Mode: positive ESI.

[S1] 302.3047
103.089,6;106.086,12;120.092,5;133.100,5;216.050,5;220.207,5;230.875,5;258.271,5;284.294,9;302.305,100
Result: Tentative composition C18H40NO2+. Elutes at 2.1 min.

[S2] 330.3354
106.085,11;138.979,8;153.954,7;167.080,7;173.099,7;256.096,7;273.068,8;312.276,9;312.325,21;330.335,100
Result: Tentative composition C20H44NO2+. Elutes at 2.3 min.

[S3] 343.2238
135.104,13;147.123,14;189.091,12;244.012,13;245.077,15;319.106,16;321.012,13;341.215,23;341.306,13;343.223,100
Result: Tentative composition C20H32NaO3+. Another ion of the same compound would help confirm this. Much of the strong signal is not assigned to this ion. Elutes at 2.4 min.

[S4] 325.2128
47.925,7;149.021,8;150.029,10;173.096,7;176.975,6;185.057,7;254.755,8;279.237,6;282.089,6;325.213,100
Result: Composition C20H30NaO2+; not identified further. Another ion of the same compound would help confirm this. Elutes at 2.6 min.

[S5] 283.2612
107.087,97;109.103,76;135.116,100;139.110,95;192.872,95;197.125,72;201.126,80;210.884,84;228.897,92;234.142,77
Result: Tentative composition C18H35O2+. A better scan would help confirm this. Much of the strong signal is not assigned to this ion. Elutes at 2.8 min.

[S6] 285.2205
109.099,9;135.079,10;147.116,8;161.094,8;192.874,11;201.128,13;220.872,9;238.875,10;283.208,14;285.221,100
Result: Tentative composition C20H29O+. Elutes at 2.9 min.

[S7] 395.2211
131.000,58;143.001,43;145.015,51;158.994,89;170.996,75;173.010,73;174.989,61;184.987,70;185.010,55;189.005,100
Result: Likely metal adduct ion. A better scan would help confirm this. Elutes at 3.2 min.

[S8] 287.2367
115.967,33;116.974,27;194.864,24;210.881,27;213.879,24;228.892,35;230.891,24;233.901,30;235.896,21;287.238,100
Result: Tentative composition C20H31O+. Much of the strong signal is not assigned to this ion. Elutes at 3.3 min.

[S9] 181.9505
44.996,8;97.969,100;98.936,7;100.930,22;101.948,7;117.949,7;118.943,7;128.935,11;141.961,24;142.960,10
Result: Likely inorganic or metal-containing ion. Elutes at 4.0 min.

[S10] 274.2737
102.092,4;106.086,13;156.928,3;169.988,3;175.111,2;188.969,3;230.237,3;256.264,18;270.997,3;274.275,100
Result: Composition C16H36NO2+; not identified further. Elutes at 6.0 min.

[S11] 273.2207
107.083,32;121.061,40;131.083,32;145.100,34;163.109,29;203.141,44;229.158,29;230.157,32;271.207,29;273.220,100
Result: Tentative composition C19H29O+. Much of the strong signal is not assigned to this ion. Elutes at 6.9 min.

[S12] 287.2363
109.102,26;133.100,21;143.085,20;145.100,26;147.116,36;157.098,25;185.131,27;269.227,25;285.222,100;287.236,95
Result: Composition C20H31O+; not identified further. Elutes at 6.9 min.

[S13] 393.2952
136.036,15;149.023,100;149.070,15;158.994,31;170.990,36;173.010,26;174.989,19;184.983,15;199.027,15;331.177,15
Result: Tentative composition C22H42NaO4+. A better scan would help confirm this. Much of the strong signal is not assigned to this ion. Elutes at 7.1 min.

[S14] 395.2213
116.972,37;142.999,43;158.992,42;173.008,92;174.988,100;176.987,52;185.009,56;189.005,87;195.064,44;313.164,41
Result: Likely metal adduct ion. A better scan would help confirm this. Elutes at 7.2 min.

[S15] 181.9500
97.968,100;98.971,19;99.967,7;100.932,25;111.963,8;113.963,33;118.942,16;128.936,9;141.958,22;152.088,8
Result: Likely inorganic or metal-containing ion. Elutes at 7.9 min.

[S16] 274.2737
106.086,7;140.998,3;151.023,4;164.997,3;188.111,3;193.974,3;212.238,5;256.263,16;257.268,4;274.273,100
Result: Tentative composition C16H36NO2+. Elutes at 10.0 min.

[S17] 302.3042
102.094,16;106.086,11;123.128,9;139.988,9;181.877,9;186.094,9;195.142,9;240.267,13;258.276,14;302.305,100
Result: Tentative composition C18H40NO2+. Elutes at 10.1 min.

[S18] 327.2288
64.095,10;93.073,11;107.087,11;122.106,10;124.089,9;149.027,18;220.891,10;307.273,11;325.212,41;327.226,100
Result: Small ions: 107.087 C8H11+. Elutes at 10.5 min.

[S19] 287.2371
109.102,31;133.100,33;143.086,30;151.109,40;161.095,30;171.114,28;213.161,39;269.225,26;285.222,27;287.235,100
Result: Composition C20H31O+; not identified further. Elutes at 11.0 min.

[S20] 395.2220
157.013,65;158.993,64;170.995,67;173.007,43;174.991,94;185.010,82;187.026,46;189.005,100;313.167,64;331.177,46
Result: Likely metal adduct ion. A better scan would help confirm this. Elutes at 11.2 min.

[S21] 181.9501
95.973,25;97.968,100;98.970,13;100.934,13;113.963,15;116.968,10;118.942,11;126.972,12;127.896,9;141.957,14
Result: Likely inorganic or metal-containing ion. A better scan would help confirm this. Elutes at 11.9 min.

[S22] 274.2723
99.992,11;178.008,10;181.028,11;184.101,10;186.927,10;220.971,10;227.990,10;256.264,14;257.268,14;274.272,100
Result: Tentative composition C16H36NO2+. A better scan would help confirm this. Elutes at 13.9 min.

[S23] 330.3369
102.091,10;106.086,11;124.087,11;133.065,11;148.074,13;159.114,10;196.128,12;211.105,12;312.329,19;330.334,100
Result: Tentative composition C20H44NO2+. Elutes at 14.3 min.

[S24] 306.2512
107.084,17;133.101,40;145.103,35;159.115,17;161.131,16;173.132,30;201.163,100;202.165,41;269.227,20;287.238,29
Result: Composition C20H33O2+; not identified further. The selected precursor is its M+1 isotope peak. Elutes at 14.7 min.

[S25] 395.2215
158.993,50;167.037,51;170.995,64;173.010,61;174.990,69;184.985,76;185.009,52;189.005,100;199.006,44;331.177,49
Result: Likely metal adduct ion. Elutes at 15.2 min.

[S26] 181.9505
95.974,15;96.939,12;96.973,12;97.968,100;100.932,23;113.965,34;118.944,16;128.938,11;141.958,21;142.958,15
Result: Likely inorganic or metal-containing ion. A better scan would help confirm this. Elutes at 15.9 min.

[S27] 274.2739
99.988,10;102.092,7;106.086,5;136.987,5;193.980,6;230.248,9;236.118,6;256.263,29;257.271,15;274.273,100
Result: Tentative composition C16H36NO2+. Elutes at 18.0 min.

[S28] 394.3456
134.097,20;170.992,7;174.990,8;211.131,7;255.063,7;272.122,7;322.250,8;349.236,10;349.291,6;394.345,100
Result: Composition C28H44N+; not identified further. A better scan would help confirm this. Elutes at 18.8 min.

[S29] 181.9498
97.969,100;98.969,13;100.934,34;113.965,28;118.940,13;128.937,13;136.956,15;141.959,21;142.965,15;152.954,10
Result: Likely inorganic or metal-containing ion. Elutes at 20.0 min.

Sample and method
Organism: Homo sapiens
MS platform: maXis
Study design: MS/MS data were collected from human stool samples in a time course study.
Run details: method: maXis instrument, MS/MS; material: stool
Dataset: Human Stool Study from Human Stool
